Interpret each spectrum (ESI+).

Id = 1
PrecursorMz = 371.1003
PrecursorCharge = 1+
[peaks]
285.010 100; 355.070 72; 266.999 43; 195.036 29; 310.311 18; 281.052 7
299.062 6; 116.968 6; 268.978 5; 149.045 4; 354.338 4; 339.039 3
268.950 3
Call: Reads as siloxane background ion. Estimated probability 0.95. Retention 25.4 min.

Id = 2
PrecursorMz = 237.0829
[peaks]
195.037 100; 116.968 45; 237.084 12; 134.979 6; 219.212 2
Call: Likely calcium adduct ion: CaC8H21O3S+. Estimated probability 0.93. Retention 25.4 min.

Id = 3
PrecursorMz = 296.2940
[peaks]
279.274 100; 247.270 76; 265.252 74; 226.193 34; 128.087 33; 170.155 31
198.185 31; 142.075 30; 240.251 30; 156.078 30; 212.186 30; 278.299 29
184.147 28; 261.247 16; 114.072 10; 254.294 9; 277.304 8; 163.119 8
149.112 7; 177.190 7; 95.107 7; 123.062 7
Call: Best ion formula, uncertain: C19H38NO+. Much of the strong signal is not assigned to this ion. Retention 25.5 min.

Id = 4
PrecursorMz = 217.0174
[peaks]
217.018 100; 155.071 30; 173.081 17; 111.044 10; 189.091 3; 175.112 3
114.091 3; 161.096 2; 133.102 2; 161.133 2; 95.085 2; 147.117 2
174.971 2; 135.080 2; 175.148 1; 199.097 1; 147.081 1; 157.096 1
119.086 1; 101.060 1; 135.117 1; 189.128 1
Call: Low-mass fragments fit 111.044 C6H7O2+. No formula scored well. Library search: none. Retention 25.5 min.

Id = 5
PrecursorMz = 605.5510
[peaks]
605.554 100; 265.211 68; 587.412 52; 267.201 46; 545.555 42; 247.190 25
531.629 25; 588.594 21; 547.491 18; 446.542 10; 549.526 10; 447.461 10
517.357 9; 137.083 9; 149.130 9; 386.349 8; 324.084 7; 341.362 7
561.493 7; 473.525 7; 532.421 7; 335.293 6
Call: The ion is C39H73O4+. A better scan would help confirm this. Much of the strong signal is not assigned to this ion. Retention 25.6 min.

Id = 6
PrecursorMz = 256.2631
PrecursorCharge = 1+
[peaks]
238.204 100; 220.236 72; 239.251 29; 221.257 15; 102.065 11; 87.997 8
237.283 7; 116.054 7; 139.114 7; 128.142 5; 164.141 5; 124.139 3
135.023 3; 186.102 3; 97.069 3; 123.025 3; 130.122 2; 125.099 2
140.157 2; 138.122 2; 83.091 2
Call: Best ion formula, uncertain: C16H34NO+. A better scan would help confirm this. Much of the strong signal is not assigned to this ion. Retention 25.6 min.

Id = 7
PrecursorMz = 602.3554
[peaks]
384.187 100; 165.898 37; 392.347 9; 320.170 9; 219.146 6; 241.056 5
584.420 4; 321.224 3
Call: The ion is C34H49N3NaO5+. A better scan would help confirm this. Retention 25.6 min.

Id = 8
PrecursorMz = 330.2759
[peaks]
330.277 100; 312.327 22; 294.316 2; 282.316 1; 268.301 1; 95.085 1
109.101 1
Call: The ion is C20H37NNaO+. This ion alone may not settle the call. Retention 25.6 min.

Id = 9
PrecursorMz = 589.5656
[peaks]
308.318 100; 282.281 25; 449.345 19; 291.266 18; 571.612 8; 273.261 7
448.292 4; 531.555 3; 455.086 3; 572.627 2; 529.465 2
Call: Likely Ethylene dioleamide, CCCCCCCCC=CCCCCCCCC(=O)NCCNC(=O)CCCCCCCC=CCCCCCCCC or a close isomer (C38H72N2O2, [M+H]+). A better scan would help confirm this. Estimated probability 0.74. Retention 25.6 min.
Annotated peaks: 282.281 C18H36NO+
Ranked candidates for C38H72N2O2 [M+H]+: Ethylene dioleamide, CCCCCCCCC=CCCCCCCCC(=O)NCCNC(=O)CCCCCCCC=CCCCCCCCC 32% | something else 68%

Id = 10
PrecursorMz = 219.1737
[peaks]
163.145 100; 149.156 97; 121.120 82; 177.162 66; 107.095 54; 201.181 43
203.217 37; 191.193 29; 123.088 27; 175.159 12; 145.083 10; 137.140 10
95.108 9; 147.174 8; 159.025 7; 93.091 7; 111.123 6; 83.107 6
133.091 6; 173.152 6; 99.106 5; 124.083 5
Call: Best ion formula, uncertain: C15H23O+. A better scan would help confirm this. Much of the strong signal is not assigned to this ion. Retention 25.7 min.

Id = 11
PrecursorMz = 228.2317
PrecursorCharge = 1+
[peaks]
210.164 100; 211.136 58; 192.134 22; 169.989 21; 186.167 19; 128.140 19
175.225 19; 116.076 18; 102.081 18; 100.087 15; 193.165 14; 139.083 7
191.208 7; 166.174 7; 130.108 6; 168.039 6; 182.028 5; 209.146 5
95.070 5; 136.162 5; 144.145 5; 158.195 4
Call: Best ion formula, uncertain: C14H30NO+. Much of the strong signal is not assigned to this ion. Retention 25.8 min.

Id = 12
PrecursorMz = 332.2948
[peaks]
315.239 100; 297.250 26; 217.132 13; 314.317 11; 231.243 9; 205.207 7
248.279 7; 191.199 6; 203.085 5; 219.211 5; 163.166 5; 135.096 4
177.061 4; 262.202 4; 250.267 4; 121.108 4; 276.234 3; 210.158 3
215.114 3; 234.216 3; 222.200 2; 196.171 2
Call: The ion is C22H38NO+. A better scan would help confirm this. Much of the strong signal is not assigned to this ion. Retention 25.9 min.

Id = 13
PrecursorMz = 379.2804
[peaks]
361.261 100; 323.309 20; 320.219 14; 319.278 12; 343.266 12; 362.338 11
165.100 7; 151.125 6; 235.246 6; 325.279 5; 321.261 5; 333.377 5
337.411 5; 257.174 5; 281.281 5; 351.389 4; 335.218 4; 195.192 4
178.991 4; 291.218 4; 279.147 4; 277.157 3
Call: The ion is C21H40NaO4+. This ion alone may not settle the call. Much of the strong signal is not assigned to this ion. Retention 26.0 min.

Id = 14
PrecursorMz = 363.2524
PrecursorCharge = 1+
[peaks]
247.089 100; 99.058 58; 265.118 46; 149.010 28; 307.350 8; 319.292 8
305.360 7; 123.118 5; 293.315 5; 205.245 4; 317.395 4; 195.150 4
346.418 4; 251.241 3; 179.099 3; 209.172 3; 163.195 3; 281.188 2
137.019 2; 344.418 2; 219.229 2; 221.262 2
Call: The ion is C22H35O4+. A better scan would help confirm this. Much of the strong signal is not assigned to this ion. Retention 26.2 min.

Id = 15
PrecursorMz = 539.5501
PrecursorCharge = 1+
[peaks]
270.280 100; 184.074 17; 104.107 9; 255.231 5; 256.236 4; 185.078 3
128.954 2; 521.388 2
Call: Best ion formula, uncertain: C34H71N2O2+. Estimated probability 0.73. Retention 26.2 min.
Annotated peaks: 104.107 C5H14NO+ | 255.231 C16H31O2+ | 270.280 C17H36NO+

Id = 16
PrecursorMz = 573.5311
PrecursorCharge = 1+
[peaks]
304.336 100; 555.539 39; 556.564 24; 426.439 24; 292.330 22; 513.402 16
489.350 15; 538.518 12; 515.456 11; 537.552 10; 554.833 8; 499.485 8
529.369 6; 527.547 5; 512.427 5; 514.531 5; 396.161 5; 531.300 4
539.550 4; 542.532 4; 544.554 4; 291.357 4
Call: The ion is C35H70N2NaO2+. This ion alone may not settle the call. Much of the strong signal is not assigned to this ion. Retention 26.3 min.

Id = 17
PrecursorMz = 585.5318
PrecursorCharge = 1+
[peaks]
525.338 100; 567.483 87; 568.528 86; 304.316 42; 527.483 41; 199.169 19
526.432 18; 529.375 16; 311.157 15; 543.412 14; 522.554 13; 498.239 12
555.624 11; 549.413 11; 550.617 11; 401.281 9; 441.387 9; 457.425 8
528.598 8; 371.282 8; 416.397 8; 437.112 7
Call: Best ion formula, uncertain: C36H70N2NaO2+. This ion alone may not settle the call. Much of the strong signal is not assigned to this ion. Retention 26.4 min.

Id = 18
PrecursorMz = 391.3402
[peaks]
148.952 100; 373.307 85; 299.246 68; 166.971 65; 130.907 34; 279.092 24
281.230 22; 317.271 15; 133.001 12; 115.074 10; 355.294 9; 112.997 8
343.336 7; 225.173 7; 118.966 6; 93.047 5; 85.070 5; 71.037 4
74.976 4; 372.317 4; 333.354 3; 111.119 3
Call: The ion is C22H47O5+. A better scan would help confirm this. Much of the strong signal is not assigned to this ion. Retention 26.4 min.

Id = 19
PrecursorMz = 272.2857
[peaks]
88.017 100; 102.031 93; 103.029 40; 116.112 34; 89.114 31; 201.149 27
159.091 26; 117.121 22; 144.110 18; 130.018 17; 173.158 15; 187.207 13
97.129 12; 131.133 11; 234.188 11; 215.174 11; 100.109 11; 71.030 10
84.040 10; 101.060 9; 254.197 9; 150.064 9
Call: No formula scored well. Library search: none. Retention 26.4 min.

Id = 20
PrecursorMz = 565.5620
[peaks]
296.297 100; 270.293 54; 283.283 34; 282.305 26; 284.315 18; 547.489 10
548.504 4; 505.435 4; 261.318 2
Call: Best ion formula, uncertain: C36H73N2O2+. A better scan would help confirm this. Retention 26.4 min.

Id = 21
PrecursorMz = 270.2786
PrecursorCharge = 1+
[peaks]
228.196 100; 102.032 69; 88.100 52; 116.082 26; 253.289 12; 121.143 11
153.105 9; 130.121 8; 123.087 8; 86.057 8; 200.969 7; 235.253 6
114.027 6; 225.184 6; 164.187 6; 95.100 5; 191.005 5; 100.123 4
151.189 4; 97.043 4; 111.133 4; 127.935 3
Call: Best ion formula, uncertain: C17H36NO+. Much of the strong signal is not assigned to this ion. Retention 26.5 min.

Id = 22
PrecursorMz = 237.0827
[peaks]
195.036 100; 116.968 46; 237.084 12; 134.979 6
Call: Likely calcium adduct ion: CaC8H21O3S+. Estimated probability 0.93. Retention 26.5 min.

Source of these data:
Source: Homo sapiens
Instrument: LTQ Orbitrap Velos
Sample metadata: treatment: icMERS-CoV infection; material: Calu-3 2B4 cells; time: 7 hours; method: lipidomics, positive mode
Data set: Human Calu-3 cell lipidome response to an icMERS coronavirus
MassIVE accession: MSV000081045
